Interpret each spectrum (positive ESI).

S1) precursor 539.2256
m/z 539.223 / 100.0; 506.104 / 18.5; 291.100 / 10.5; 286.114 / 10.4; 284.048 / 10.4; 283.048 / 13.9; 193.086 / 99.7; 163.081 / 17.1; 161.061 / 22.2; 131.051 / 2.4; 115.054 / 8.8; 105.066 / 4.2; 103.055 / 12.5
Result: Likely formula C28H36O9 ([M+Na]+, ion C28H36NaO9+). Class: Phenols. Another ion of the same compound would help confirm this. Confidence 0.88. RT = 6.2 min

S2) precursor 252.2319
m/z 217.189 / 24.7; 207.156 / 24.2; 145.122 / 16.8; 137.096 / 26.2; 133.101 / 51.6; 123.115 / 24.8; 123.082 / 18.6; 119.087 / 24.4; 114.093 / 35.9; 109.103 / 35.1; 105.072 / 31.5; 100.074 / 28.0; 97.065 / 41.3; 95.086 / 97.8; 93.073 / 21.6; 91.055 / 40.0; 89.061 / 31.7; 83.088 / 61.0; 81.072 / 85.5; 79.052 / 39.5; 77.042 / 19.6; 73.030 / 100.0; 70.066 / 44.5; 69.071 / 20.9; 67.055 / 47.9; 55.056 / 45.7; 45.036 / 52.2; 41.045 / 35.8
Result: Composition C16H30NO+; not identified further. This scan alone may not settle the call. Some main peaks are unassigned, so the spectrum may be mixed. RT = 6.2 min

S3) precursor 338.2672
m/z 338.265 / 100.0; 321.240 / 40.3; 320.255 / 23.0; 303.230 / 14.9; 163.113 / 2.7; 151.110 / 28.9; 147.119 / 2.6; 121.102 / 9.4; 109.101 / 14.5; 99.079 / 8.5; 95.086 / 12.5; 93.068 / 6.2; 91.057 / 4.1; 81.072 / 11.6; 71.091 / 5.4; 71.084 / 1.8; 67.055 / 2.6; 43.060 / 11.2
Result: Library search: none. Formula: undetermined. Precursor loses NH3 to 321.240, H2O to 320.255, H2O + NH3 to 303.230. Low-mass fragments fit 121.102 C9H13+, 95.086 C7H11+, 67.055 C5H7+. RT = 6.2 min

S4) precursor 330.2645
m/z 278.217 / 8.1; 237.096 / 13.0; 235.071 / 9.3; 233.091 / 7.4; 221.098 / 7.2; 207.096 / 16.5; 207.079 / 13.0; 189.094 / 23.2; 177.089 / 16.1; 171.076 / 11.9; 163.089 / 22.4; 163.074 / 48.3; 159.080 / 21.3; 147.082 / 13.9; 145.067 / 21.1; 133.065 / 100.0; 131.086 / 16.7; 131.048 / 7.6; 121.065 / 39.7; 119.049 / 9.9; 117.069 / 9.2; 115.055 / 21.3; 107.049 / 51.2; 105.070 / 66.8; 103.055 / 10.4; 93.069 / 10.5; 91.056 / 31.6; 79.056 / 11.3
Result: Assigned ions: 133.065 C9H9O+, 121.065 C8H9O+, 107.049 C7H7O+, 105.070 C8H9+. Ion formula probably C18H36NO4+. Confidence 0.77. RT = 6.3 min

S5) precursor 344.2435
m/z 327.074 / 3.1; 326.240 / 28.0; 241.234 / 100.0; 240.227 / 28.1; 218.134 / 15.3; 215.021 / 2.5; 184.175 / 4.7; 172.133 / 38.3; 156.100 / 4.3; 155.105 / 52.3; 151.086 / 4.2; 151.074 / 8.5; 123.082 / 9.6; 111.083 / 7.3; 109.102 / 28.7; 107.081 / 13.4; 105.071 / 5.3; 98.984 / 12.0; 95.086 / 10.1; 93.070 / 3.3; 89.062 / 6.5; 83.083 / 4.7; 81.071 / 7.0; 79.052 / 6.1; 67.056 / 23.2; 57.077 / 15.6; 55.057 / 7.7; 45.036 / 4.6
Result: Ion formula probably C18H34NO5+. This scan alone may not settle the call. Some main peaks are unassigned, so the spectrum may be mixed. RT = 6.3 min

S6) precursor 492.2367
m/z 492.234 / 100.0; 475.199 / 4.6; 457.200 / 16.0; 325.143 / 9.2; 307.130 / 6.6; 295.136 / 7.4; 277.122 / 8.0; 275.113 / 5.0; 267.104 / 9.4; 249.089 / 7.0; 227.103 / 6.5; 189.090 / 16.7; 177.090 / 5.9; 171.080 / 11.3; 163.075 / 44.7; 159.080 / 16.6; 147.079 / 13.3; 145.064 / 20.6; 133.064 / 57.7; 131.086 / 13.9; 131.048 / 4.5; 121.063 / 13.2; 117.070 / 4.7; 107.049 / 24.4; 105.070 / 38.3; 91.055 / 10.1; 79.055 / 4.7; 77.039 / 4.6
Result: Likely formula C29H30O6 ([M+NH4]+, ion C29H34NO6+). Confidence 0.94. RT = 6.3 min.
Chance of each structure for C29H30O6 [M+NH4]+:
- c1ccc(OCC2CO2)c(Cc2cccc(Cc3ccccc3OCC3CO3)c2OCC2CO2)c1, p=0.09
- CC(c1ccc(OCC2CO2)cc1)(c1ccc(OCC2CO2)cc1)c1ccc(OCC2CO2)cc1, p=0.06
- c1cc(OCC2CO2)ccc1Cc1ccc(Cc2ccc(OCC3CO3)cc2)c(OCC2CO2)c1, p=0.04
- not listed, p=0.81

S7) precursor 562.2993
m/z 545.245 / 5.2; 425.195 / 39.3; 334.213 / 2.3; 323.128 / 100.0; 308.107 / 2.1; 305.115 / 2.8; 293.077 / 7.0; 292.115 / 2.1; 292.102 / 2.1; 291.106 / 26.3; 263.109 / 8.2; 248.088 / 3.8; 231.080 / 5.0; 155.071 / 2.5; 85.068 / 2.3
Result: Main product ions: 291.106 C12H19O8+, 263.109 C18H15O2+, 231.080 C17H11O+. Ion formula probably C30H44NO9+. Some main peaks are unassigned, so the spectrum may be mixed. RT = 6.3 min

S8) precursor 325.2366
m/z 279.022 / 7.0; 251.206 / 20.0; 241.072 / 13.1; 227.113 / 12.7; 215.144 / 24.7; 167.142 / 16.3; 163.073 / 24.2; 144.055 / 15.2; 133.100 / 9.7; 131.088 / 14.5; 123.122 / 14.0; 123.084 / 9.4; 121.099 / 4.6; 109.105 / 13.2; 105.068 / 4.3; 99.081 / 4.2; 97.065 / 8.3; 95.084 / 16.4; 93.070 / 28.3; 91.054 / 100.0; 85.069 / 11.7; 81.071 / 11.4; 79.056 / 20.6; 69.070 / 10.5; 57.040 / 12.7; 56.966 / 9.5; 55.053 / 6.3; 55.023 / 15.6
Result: Fragments: 93.070 C7H9+, 91.054 C7H7+. Ion formula probably C19H33O4+. RT = 6.3 min

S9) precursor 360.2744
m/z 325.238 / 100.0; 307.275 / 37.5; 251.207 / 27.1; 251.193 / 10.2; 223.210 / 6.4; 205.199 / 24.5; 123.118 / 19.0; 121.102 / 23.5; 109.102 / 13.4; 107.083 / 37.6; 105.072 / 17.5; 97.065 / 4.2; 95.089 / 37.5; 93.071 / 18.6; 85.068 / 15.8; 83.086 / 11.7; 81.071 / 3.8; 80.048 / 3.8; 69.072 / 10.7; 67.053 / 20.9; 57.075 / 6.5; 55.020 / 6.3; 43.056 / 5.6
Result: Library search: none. Formula: undetermined. Precursor loses H2O + NH3 to 325.238. Low-mass fragments fit 123.118 C9H15+, 121.102 C9H13+, 109.102 C8H13+, 93.071 C7H9+, 83.086 C6H11+. RT = 6.3 min

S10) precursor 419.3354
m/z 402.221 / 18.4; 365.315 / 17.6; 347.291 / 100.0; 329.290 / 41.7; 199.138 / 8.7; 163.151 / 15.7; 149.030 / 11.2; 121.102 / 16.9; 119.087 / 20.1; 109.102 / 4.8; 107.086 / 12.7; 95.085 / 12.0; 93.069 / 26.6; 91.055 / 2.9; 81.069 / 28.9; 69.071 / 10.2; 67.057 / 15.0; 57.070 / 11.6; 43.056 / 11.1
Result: Ion formula probably C23H47O6+. This scan alone may not settle the call. Some main peaks are unassigned, so the spectrum may be mixed. RT = 6.3 min

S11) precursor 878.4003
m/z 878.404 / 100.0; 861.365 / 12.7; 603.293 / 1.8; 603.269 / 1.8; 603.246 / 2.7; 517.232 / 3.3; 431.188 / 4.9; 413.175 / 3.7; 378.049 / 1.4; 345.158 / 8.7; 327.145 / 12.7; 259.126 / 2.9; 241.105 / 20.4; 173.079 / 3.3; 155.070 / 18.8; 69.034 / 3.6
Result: Main product ions: 241.105 C12H17O5+, 155.070 C8H11O3+. Ion formula probably C40H64NO20+. Confidence 0.80. RT = 6.3 min

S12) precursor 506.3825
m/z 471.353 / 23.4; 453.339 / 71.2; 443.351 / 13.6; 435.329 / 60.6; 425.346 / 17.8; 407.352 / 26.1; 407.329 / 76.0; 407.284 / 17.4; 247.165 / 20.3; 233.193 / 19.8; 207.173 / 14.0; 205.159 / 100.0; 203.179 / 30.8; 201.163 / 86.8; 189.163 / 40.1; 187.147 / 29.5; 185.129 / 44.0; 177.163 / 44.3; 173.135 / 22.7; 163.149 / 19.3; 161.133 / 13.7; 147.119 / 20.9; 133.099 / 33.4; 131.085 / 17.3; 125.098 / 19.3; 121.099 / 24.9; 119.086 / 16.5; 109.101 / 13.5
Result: Main product ions: 407.329 C29H43O+, 205.159 C14H21O+, 201.163 C15H21+. Likely euscaphic acid, CC1CCC2(C(=O)O)CCC3(C)C(=CCC4C5(C)CC(O)C(O)C(C)(C)C5CCC43C)C2C1(C)O or a close isomer (C30H48O5, [M+NH4]+). Class: Prenol lipids. Confidence 0.73. RT = 6.3 min.
Chance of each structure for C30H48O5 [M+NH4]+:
- euscaphic acid, CC1CCC2(C(=O)O)CCC3(C)C(=CCC4C5(C)CC(O)C(O)C(C)(C)C5CCC43C)C2C1(C)O, p=0.08
- arjunic acid, CC1(C)CCC2(C(=O)O)CCC3(C)C(=CCC4C5(C)CC(O)C(O)C(C)(C)C5CCC43C)C2C1O, p=0.05
- not listed, p=0.87

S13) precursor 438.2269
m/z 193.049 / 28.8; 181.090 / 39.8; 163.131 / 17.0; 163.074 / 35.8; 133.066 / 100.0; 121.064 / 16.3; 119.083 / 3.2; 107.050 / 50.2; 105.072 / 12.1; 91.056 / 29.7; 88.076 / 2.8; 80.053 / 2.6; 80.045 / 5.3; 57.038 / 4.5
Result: Fragment formulas: 193.049 C10H9O4+, 163.074 C10H11O2+, 133.066 C9H9O+, 121.064 C8H9O+, 107.050 C7H7O+, 91.056 C7H7+. Ion formula probably C26H32NO5+. Confidence 0.85. RT = 6.3 min

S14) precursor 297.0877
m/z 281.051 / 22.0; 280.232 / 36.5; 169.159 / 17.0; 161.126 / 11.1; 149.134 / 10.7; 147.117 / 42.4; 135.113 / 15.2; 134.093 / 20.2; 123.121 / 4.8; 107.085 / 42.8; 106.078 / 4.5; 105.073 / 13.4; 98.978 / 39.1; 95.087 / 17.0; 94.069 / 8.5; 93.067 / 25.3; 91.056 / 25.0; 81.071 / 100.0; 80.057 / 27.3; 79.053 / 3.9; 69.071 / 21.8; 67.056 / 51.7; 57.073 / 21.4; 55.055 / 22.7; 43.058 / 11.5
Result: Ion formula probably C16H18KO3+. Another ion of the same compound would help confirm this. Some main peaks are unassigned, so the spectrum may be mixed. RT = 6.4 min

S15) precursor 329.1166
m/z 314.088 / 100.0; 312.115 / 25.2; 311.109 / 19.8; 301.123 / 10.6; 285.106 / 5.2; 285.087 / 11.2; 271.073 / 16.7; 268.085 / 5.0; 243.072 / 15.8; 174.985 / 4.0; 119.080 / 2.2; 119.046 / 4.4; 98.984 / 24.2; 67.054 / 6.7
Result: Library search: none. Formula: undetermined. Precursor loses CO to 301.123. Low-mass fragments fit 67.054 C5H7+. RT = 6.4 min

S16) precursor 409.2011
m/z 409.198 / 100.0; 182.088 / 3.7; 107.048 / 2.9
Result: Composition C23H30NaO5+; not identified further. Another ion of the same compound would help confirm this. RT = 6.4 min

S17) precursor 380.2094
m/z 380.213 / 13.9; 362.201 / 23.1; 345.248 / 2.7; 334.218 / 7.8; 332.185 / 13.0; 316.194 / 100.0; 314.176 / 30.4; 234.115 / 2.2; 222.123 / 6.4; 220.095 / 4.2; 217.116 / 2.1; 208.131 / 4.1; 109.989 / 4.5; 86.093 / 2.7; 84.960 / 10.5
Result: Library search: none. Formula: undetermined. Precursor loses H2O to 362.201, CH2O2 + H2O to 316.194. RT = 6.5 min

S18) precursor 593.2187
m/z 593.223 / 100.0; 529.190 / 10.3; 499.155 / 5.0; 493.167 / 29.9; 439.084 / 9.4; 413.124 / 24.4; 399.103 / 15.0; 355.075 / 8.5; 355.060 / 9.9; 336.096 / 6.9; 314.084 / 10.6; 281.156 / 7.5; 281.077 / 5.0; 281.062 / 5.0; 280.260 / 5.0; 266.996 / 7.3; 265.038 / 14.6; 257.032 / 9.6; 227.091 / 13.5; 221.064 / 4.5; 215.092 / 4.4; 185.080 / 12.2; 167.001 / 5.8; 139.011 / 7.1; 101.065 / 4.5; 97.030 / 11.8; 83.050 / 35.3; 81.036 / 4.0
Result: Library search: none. Formula candidates: C24H37N2O15+, score 0.16. Low-mass fragments fit 83.050 C5H7O+. RT = 6.5 min

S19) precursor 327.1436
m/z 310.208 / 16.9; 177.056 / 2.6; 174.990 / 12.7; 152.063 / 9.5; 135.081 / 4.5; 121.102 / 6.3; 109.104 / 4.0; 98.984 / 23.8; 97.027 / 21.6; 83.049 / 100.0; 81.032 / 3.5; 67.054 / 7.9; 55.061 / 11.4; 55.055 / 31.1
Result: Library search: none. Formula: undetermined. Low-mass fragments fit 121.102 C9H13+, 55.055 C4H7+. RT = 6.5 min

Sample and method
Source given for the study: unidentified soil organisms
Mass spectrometer: TripleTOF 5600
Run details: method: positive mode, TripleTOF 5600; material: soil
Study: Nitrogen deposition soil samples
Tags: untargeted soil metabolomics
